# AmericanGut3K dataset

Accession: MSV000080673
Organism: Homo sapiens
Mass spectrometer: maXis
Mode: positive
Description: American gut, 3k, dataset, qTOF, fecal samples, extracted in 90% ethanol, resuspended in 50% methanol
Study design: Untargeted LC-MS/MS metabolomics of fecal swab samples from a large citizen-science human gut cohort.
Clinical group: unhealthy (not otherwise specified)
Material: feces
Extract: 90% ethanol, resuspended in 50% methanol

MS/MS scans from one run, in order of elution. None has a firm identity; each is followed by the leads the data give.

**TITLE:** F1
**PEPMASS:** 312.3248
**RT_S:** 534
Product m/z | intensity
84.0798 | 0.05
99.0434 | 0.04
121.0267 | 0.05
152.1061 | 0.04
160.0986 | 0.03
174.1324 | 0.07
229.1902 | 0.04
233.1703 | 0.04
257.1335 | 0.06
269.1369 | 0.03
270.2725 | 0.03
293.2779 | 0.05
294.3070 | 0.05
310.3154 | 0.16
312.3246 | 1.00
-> Best ion formula, uncertain: C20H42NO+. This scan alone may not settle the call.

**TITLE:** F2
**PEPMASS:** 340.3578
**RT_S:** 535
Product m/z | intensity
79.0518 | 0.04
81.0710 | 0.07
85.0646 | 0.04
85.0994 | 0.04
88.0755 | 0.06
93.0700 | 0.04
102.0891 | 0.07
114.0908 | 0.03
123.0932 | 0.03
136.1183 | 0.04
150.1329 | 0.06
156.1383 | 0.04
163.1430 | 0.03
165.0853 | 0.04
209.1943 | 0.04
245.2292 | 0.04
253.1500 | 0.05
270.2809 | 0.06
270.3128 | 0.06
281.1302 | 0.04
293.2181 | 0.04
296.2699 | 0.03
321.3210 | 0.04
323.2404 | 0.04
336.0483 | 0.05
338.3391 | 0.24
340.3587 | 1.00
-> Best ion formula, uncertain: C22H46NO+. This scan alone may not settle the call.

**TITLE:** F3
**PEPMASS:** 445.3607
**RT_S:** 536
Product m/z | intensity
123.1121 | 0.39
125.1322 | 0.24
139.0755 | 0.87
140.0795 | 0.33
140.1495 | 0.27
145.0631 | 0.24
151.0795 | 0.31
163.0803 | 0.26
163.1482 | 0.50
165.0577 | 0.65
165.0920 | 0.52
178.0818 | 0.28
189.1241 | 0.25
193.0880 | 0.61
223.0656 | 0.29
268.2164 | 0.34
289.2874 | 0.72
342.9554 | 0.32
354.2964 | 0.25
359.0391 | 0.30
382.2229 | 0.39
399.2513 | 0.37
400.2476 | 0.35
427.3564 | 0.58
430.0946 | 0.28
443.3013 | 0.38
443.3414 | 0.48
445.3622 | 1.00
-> Neutral losses: C3H9NO2 to 354.2964. Fragments with one fitting formula: 165.0920 C10H13O2+, 163.1482 C12H19+, 125.1322 C9H17+. Formula: undetermined. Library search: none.

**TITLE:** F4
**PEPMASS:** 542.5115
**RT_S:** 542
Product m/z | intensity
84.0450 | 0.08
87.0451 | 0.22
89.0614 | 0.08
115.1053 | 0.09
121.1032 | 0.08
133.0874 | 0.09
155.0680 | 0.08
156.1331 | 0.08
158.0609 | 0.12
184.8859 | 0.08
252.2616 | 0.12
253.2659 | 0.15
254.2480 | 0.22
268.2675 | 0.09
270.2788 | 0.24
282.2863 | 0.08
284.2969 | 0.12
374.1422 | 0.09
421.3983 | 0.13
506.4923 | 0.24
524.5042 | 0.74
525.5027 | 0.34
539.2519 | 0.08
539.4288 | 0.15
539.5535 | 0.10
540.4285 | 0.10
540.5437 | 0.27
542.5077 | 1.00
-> Neutral losses: 2 H2O to 506.4923. Fragments with one fitting formula: 87.0451 C4H7O2+, 84.0450 C4H6NO+. Formula: undetermined. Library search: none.

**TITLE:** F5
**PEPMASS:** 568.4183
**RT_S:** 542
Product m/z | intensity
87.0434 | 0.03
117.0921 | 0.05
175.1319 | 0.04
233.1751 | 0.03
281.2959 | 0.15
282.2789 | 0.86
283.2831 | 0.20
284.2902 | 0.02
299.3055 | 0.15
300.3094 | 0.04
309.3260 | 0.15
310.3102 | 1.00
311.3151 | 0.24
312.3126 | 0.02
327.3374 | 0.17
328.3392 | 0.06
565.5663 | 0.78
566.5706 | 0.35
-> Best ion formula, uncertain: C32H58NO7+. This scan alone may not settle the call.

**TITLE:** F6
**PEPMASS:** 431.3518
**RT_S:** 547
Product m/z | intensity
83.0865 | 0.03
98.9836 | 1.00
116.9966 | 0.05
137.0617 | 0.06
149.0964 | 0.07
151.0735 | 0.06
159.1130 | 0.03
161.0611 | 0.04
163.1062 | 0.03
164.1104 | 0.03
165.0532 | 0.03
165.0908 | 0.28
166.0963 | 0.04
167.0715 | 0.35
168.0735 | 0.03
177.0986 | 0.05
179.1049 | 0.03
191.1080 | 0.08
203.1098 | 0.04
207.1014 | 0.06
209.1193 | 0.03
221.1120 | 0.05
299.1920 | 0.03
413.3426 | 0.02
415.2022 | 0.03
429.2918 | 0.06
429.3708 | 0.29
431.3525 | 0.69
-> Best ion formula, uncertain: C28H47O3+. This scan alone may not settle the call.

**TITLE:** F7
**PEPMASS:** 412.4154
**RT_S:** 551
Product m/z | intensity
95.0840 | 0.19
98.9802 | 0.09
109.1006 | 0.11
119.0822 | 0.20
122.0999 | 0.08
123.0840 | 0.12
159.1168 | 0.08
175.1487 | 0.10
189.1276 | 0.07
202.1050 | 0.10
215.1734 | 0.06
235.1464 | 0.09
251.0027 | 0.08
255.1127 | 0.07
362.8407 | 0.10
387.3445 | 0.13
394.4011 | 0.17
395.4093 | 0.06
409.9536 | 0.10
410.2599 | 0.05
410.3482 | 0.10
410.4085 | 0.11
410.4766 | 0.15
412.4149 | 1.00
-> Best ion formula, uncertain: C26H54NO2+.

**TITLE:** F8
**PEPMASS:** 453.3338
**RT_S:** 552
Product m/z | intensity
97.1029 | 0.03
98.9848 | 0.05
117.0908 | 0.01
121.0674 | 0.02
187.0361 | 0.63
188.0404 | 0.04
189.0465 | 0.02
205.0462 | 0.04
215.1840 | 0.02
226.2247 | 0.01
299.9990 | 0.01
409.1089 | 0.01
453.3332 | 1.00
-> Best ion formula, uncertain: C30H45O3+. This scan alone may not settle the call.

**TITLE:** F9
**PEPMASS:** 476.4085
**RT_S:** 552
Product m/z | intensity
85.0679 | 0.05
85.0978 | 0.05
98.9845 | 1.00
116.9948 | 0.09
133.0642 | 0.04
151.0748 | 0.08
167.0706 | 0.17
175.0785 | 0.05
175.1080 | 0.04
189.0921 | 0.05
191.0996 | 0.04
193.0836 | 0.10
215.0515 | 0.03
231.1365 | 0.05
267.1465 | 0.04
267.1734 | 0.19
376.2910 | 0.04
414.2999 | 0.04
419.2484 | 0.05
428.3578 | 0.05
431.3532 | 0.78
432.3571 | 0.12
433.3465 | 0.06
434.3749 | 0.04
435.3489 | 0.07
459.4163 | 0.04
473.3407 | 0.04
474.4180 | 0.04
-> Best ion formula, uncertain: C30H54NO3+. This scan alone may not settle the call. Some main peaks are unassigned, so the spectrum may be mixed.

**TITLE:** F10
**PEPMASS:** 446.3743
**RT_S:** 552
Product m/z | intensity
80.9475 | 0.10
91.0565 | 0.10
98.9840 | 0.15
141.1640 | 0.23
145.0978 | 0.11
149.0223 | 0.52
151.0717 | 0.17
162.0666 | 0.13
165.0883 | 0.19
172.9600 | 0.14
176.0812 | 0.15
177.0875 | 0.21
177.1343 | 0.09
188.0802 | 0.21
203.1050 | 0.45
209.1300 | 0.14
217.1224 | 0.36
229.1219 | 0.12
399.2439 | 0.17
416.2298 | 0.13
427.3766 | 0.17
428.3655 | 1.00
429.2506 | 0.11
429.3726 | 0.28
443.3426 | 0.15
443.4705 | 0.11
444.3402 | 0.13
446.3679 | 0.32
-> Neutral losses: H2O to 428.3655. Fragments with one fitting formula: 141.1640 C10H21+. Formula: undetermined. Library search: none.

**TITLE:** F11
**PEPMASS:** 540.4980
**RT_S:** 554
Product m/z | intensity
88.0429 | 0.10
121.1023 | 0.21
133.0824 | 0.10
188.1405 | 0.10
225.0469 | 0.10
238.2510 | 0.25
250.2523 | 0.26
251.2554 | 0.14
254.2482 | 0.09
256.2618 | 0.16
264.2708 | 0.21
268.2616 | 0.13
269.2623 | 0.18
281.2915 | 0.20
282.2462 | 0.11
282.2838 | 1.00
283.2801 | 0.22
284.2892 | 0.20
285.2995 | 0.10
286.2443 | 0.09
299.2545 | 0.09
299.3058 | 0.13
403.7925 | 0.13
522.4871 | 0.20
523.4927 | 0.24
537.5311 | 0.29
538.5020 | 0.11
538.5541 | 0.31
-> Composition C33H66NO4+; not identified further. Some main peaks are unassigned, so the spectrum may be mixed.

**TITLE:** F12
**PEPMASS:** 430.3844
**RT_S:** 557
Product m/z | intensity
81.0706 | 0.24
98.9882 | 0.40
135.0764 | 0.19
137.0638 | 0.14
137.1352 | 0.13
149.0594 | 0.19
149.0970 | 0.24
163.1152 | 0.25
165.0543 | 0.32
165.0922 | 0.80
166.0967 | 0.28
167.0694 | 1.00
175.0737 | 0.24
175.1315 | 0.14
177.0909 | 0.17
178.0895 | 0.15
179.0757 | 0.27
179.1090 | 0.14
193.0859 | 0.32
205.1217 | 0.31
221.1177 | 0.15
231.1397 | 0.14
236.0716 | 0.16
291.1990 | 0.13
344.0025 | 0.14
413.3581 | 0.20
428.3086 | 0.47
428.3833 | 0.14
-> Neutral losses: NH3 to 413.3581. Fragments with one fitting formula: 149.0970 C10H13O+, 81.0706 C6H9+. Formula: undetermined. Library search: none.

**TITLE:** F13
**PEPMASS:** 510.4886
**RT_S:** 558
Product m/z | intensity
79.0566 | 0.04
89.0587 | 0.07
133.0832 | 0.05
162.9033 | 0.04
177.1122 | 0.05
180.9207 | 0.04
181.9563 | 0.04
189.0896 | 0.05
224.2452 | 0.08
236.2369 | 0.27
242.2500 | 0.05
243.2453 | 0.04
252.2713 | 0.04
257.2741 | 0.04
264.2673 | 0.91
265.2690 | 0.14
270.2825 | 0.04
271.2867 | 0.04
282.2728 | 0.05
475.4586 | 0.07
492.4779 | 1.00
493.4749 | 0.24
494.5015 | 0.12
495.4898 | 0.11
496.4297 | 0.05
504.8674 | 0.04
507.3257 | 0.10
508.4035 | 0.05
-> Likely formula C32H63NO3 ([M+H]+, ion C32H64NO3+). Class: Sphingolipids. This scan alone may not settle the call. (p = 0.72).
Peak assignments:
  236.2369 C16H30N+
  264.2673 C18H34N+
  492.4779 C32H62NO2+

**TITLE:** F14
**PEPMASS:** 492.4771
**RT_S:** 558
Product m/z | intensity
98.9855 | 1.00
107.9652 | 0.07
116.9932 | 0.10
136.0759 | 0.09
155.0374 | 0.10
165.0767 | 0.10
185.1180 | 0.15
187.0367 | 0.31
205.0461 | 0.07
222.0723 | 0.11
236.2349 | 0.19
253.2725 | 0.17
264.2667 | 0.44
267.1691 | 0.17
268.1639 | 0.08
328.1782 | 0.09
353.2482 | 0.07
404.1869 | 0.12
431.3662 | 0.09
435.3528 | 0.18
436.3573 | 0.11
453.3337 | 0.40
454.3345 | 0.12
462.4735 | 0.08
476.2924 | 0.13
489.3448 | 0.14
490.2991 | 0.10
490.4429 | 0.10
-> Composition C32H62NO2+; not identified further. This scan alone may not settle the call. Some main peaks are unassigned, so the spectrum may be mixed.

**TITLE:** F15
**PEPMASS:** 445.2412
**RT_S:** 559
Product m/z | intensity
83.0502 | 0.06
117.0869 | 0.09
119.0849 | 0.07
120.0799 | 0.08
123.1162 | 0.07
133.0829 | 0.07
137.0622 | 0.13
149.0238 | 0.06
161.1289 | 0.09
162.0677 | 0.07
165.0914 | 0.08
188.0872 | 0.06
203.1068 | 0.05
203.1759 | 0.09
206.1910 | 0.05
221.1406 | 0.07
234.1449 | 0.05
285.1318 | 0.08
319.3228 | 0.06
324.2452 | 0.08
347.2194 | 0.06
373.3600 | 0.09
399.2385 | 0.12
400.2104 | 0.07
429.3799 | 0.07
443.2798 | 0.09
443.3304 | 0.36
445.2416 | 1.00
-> Fragments with one fitting formula: 123.1162 C9H15+, 119.0849 C9H11+. Formula: undetermined. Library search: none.

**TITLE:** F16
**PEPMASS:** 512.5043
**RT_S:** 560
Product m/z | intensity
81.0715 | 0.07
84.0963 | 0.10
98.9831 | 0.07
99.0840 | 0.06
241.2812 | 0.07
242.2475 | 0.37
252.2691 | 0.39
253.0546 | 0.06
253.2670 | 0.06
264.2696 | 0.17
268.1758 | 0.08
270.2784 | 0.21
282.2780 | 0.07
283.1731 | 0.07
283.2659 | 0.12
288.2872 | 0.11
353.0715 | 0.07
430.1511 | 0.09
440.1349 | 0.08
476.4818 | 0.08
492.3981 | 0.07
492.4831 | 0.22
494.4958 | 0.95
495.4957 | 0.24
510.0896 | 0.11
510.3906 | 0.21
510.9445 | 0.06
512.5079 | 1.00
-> Neutral losses: H2O to 494.4958. Formula candidates: C32H66NO3+ (45% of fragment height). Top candidate: [M+H]+ of C32H65NO3. Under C32H66NO3+: fragments: 494.4958 C32H64NO2+, 476.4818 C32H62NO+, 282.2780 C18H36NO+, 270.2784 C17H36NO+, 264.2696 C18H34N+, 252.2691 C17H34N+, 242.2475 C15H32NO+. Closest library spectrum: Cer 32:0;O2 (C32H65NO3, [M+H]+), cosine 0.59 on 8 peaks; too weak to name it.

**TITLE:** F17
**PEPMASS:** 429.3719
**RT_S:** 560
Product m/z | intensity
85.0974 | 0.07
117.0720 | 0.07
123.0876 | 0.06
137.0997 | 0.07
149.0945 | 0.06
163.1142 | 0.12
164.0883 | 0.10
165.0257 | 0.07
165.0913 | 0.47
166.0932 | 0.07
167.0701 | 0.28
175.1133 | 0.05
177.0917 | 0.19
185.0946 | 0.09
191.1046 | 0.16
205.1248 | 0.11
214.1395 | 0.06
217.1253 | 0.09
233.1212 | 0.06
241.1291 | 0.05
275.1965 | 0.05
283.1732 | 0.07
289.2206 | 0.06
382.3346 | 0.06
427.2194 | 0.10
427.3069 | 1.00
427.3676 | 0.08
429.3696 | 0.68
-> Best ion formula, uncertain: C29H49O2+.

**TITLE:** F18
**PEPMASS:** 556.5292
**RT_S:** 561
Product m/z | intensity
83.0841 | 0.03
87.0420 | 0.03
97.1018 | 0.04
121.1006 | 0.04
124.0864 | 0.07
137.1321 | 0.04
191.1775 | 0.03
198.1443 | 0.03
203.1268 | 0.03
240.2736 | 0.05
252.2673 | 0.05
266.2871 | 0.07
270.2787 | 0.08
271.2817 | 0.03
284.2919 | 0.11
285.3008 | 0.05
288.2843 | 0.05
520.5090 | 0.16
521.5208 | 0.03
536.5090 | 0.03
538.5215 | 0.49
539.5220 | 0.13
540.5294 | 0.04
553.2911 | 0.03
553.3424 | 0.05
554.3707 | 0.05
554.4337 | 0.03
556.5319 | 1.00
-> A weak lead: Cer 34:0;O3, C34H69NO4, [M+H]+. This scan alone may not settle the call. (p = 0.54).
Peak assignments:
  97.1018 C7H13+
  121.1006 C9H13+
  137.1321 C10H17+
  203.1268 C10H19O4+
  252.2673 C17H34N+
  270.2787 C17H36NO+
  520.5090 C34H66NO2+
  538.5215 C34H68NO3+
  556.5319 precursor

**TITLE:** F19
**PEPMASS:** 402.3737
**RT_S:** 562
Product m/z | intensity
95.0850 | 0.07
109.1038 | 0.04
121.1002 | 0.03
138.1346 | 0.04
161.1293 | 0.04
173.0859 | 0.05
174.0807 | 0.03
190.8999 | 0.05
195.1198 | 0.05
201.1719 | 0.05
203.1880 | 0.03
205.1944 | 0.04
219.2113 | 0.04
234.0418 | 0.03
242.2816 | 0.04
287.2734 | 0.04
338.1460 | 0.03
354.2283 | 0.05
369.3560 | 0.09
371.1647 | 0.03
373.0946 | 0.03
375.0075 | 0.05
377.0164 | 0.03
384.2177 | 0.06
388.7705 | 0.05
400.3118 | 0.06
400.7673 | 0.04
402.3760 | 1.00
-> Best ion formula, uncertain: C27H48NO+. This scan alone may not settle the call.
